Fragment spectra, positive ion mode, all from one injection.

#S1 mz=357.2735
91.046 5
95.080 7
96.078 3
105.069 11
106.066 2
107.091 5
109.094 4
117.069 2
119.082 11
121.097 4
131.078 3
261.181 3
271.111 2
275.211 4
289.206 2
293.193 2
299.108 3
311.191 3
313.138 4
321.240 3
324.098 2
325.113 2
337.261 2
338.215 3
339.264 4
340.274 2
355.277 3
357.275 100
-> Mass differences fit H2O to 339.264. Low-mass fragments fit 106.066 C7H8N+. Retention time: 1102 s.

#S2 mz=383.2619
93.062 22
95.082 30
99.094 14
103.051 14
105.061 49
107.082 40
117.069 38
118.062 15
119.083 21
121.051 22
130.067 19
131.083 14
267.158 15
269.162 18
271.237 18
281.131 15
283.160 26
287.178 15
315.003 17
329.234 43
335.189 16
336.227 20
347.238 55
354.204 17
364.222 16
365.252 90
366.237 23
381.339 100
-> Mass differences fit NH3 to 366.237, H2O to 365.252, 2 H2O to 347.238. Retention time: 1108 s.

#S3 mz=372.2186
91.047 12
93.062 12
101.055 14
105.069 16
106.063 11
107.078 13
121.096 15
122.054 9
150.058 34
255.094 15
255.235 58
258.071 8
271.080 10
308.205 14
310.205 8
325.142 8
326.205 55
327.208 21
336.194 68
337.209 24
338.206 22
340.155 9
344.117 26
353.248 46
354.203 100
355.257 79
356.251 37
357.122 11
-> Tentative composition C22H30NO4+. Much of the strong signal is not assigned to this ion. Retention time: 1111 s.

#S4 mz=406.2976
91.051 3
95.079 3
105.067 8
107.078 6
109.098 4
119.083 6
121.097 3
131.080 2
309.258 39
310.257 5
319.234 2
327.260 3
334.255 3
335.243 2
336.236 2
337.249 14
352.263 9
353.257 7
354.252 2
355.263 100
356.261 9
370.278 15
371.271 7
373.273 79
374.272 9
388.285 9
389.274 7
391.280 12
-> The ion is C24H40NO4+. Retention time: 1118 s.

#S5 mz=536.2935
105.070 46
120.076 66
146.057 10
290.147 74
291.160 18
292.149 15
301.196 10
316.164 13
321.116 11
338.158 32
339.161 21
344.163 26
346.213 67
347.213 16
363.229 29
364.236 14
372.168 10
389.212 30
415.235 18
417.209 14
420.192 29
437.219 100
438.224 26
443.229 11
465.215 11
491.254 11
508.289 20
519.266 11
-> Mass differences fit NH3 to 519.266. Retention time: 1149 s.

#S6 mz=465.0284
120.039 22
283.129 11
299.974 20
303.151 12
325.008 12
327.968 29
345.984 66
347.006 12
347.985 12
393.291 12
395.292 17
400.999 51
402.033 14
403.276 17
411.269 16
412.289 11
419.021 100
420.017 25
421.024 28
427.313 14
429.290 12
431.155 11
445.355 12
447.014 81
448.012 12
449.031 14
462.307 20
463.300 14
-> Mass differences fit H2O to 447.014, CH2O2 to 419.021. Retention time: 1152 s.

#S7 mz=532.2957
105.066 8 C3H9N2O2+
120.078 45
130.061 17 C4H8N3O2+
132.081 8 C9H10N+
286.158 37
306.157 29 C14H20N5O3+
334.152 79
335.156 13
346.217 32 C24H28NO+
365.316 13
383.333 30
385.230 25 C26H29N2O+
388.193 8 C25H26NO3+
399.327 13
401.344 51
402.339 13
433.221 92 C25H29N4O3+ (loss of C5H9NO)
434.227 17
452.372 16
454.391 14
463.288 100
464.285 18
481.297 56
482.306 13
487.262 9
504.297 27 C29H38N5O3+ (loss of CO)
505.302 8
532.298 54 precursor
-> Tentative composition C30H38N5O4+. Another ion of the same compound would help confirm this. Confidence 0.73. Retention time: 1180 s.

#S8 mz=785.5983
95.080 3
105.066 2
107.083 3
109.098 4
119.082 2
121.098 4
123.109 1
133.098 3
135.115 6
147.116 3
149.130 5
161.132 4 C12H17+
163.147 3
175.150 2
181.125 1
189.166 1
275.201 3
321.258 2
339.268 6 C24H35O+
340.271 2
357.095 1
357.281 100 C24H37O2+
358.283 46
359.284 7
375.291 21 C24H39O3+
376.293 7
393.303 1
785.599 1 precursor
-> The ion is C48H81O8+. A better scan would help confirm this. Confidence 0.96. Retention time: 1192 s.
Possible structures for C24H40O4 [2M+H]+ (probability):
0.30 Deoxycholic acid, CC(CCC(=O)O)C1CCC2C3CCC4CC(O)CCC4(C)C3CC(O)C12C
0.70 other

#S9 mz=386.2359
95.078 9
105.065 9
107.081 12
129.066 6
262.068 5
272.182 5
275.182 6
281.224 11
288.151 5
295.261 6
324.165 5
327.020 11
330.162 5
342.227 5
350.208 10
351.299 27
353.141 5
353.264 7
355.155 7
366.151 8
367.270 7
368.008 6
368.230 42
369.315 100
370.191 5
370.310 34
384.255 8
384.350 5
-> Tentative composition C23H32NO4+. Another ion of the same compound would help confirm this. Much of the strong signal is not assigned to this ion. Retention time: 1205 s.

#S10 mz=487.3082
95.079 6
105.067 15
109.103 7
301.211 5
303.222 8
319.241 5 C24H31+
321.077 4
327.198 5 C21H27O3+
336.241 4
337.249 8
348.062 4
352.188 8
353.255 4
355.269 29
401.125 6
411.287 4
415.263 5 C29H35O2+ (loss of H8O4)
433.276 25 C29H37O3+ (loss of 3 H2O)
434.269 13
451.289 59 C29H39O4+ (loss of 2 H2O)
452.292 26
453.285 5
468.292 5
469.298 100 C29H41O5+ (loss of H2O)
470.295 25
471.314 6
485.281 11
487.314 12
-> Tentative composition C29H43O6+. Confidence 0.59. Retention time: 1214 s.
Possible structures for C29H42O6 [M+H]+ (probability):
0.14 Kendomycin, CC1=CC(C)CCC2OC(C3=C(O)C(=O)C(C)=C4OC(O)(C=C43)C(C)CC(C)C1)C(C)C(O)C2C
0.86 other

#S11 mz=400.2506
91.047 4
94.057 2
95.079 3
104.045 5
105.063 6
106.062 9
107.083 9
117.058 2
118.061 3
119.084 2
122.058 6
134.058 7
135.115 2
146.094 2
150.056 40 C8H8NO2+
151.056 4
336.230 4
346.220 4
354.244 6 C23H32NO2+ (loss of CH2O2)
355.236 2
364.226 94 C24H30NO2+ (loss of 2 H2O)
365.232 24
366.236 2
382.238 100 C24H32NO3+ (loss of H2O)
383.240 26
384.247 3
398.332 2
400.251 12 precursor
-> Ion C24H34NO4+, likely [M+H]+ of C24H33NO4; structure open. Confidence 0.86. Retention time: 1217 s.
Possible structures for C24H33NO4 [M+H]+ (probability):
0.12 CC(=CCCC(C)=CCc1cc(C(=O)O)ccc1N)CCC=C(C)CCC(=O)O (in silico)
0.88 other

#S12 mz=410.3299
95.080 3
105.068 5
107.084 5
109.100 2
119.082 3
121.101 2
133.097 1
135.116 1
275.198 1
321.259 4
339.267 10 C24H35O+ (loss of H9NO3)
340.269 2
357.279 100 C24H37O2+ (loss of 2 H2O + NH3)
358.280 27
359.285 3
375.293 1
-> [M+NH4]+ of C24H40O4; probably ChenoDeoxyCholic acid, CC(CCC(=O)O)C1CCC2C3C(O)CC4CC(O)CCC4(C)C3CCC12C or a near isomer. Class: Steroids and steroid derivatives. Confidence 0.81. Retention time: 1225 s.
Possible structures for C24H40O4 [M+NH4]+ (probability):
0.30 Deoxycholic acid, CC(CCC(=O)O)C1CCC2C3CCC4CC(O)CCC4(C)C3CC(O)C12C
0.09 ChenoDeoxyCholic acid, CC(CCC(=O)O)C1CCC2C3C(O)CC4CC(O)CCC4(C)C3CCC12C
0.09 Hyodeoxycholic acid, CC(CCC(=O)O)C1CCC2C3CC(O)C4CC(O)CCC4(C)C3CCC12C
0.05 CC(CCC(=O)O)C1CCC2C3CCC4CC(O)CCC4(C)C3C(O)CC12C
0.47 other

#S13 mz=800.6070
107.080 2
109.099 2
135.114 2
321.252 3
337.253 16 C24H33O+
338.255 8 C16H36NO6+
339.267 9 C24H35O+
340.268 2
355.263 39 C24H35O2+
356.266 20
357.279 100 C24H37O2+
358.282 37
359.282 4
373.273 34 C24H37O3+
374.277 16
375.288 24 C24H39O3+
376.291 9
408.311 62 C24H42NO4+
409.313 40
410.326 88 C24H44NO4+
411.328 33
412.331 5
413.264 5
767.574 2
783.576 3
784.577 5 C47H78NO8+ (loss of CH4)
785.589 9
786.591 3
-> Tentative composition C48H82NO8+. Confidence 0.62. Retention time: 1231 s.

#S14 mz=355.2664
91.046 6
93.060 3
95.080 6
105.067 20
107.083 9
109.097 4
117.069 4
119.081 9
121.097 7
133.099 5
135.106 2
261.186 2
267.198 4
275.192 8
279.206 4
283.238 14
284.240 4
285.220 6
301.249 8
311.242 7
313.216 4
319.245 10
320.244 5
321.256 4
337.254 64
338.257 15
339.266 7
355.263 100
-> Tentative composition C24H35O2+. Another ion of the same compound would help confirm this. Retention time: 1235 s.

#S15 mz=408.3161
91.048 2
93.064 2
95.080 3
105.067 11
107.082 9
109.095 3
111.076 2
119.082 10
121.096 5
123.078 2
131.082 3
133.099 5
135.112 2
143.086 2
145.101 3
147.115 2
159.116 2
285.222 2
313.217 2
319.243 4
337.254 37 C24H33O+ (loss of H9NO3)
338.256 9
355.264 100 C24H35O2+ (loss of 2 H2O + NH3)
356.266 27
357.271 5
373.274 47 C24H37O3+ (loss of H2O + NH3)
374.278 11
408.310 8 precursor
-> Tentatively 3a,7k-chenodeoxy-cholic-acid, CC(CCC(=O)O)C1CCC2C3C(=O)CC4CC(O)CCC4(C)C3CCC12C (C24H38O4, [M+NH4]+). Class: Steroids and steroid derivatives. A better scan would help confirm this. Confidence 0.56. Retention time: 1236 s.
Possible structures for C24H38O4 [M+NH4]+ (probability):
0.56 3a,7k-chenodeoxy-cholic-acid, CC(CCC(=O)O)C1CCC2C3C(=O)CC4CC(O)CCC4(C)C3CCC12C
0.16 12alpha-hydroxy-3-oxo-5beta-cholan-24-oate, CC(CCC(=O)O)C1CCC2C3CCC4CC(=O)CCC4(C)C3CC(O)C12C
0.04 CC(CCC(=O)O)C1CCC2C3CC(=O)C4CC(O)CCC4(C)C3CCC12C
0.24 other

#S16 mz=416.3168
91.048 19
95.081 7
105.064 15
107.078 17
109.101 10 C8H13+
119.086 15 C9H11+
271.203 7
279.213 6
281.138 7
287.201 10 C19H27O2+
294.193 13
319.233 6
323.283 19
324.274 8
337.249 27
338.259 21
341.282 35 C24H37O+ (loss of C2H5NO2)
342.280 8 C23H36NO+ (loss of C3H6O2)
355.262 90 C24H35O2+ (loss of C2H7NO)
356.271 44
357.281 16 C24H37O2+ (loss of C2H5NO)
368.162 7
373.269 33
374.268 25 C23H36NO3+ (loss of C3H6)
397.301 43
398.311 10
414.270 27
416.313 100 precursor
-> Tentative composition C26H42NO3+. Class: Steroids and steroid derivatives. Confidence 0.83. Retention time: 1243 s.

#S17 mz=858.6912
113.097 3
349.292 5 C26H37+
350.294 5 C18H40NO5+
367.296 100 C26H39O+
368.301 68
369.303 16
385.312 42 C26H41O2+
386.309 35 C25H40NO2+
387.311 9
397.304 28
398.316 15
403.315 8
404.319 4 C25H42NO3+
415.323 10 C27H43O3+
416.334 5
438.356 87 C26H48NO4+
439.362 91
440.357 18
466.380 3
467.348 6
468.366 45
469.364 20 C31H49O3+
470.368 4
471.305 9 C36H39+
825.652 4
842.659 22 C51H88NO8+ (loss of CH4)
843.658 22
844.660 6
-> Tentative composition C52H92NO8+. Another ion of the same compound would help confirm this. Confidence 0.52. Retention time: 1250 s.

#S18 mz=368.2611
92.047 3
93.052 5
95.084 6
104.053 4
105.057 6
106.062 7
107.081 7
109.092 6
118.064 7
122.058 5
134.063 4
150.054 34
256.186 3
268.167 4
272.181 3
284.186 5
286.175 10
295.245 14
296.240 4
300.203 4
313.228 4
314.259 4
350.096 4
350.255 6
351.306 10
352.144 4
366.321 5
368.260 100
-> Tentative composition C24H34NO2+. Another ion of the same compound would help confirm this. Retention time: 1257 s.

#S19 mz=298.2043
91.049 1
94.062 2
95.078 2
96.075 2
98.055 85
99.061 6
105.064 3
108.076 2
109.070 1
110.056 5
111.047 2
112.038 5 C5H6NO2+
113.041 5
114.052 14
122.087 1
124.069 5
126.052 10
140.068 3
158.082 1
254.176 51 C14H24NO3+ (loss of C2H4O)
255.181 9
256.179 2
262.181 22 C16H24NO2+ (loss of 2 H2O)
263.180 5
280.190 100 C16H26NO3+ (loss of H2O)
281.194 20
282.192 3
298.202 62 precursor
-> Tentatively penicillenol A2, CCCCCCC(C)C(O)=C1C(=O)C(C(C)O)N(C)C1=O (C16H27NO4, [M+H]+). Confidence 0.52. Retention time: 1320 s.
Possible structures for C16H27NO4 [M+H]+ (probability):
0.52 penicillenol A2, CCCCCCC(C)C(O)=C1C(=O)C(C(C)O)N(C)C1=O
0.48 other

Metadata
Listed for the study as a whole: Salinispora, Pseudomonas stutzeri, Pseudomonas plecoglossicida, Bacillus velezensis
Instrument: micrOTOF-Q II
Preparation in this study: Cultivation in A1 liquid medium, ethyl acetate extraction, LC-MS on micrOTOF-Q II.
Extract: ethyl acetate
Medium: A1 liquid medium
Material: culture extract
Data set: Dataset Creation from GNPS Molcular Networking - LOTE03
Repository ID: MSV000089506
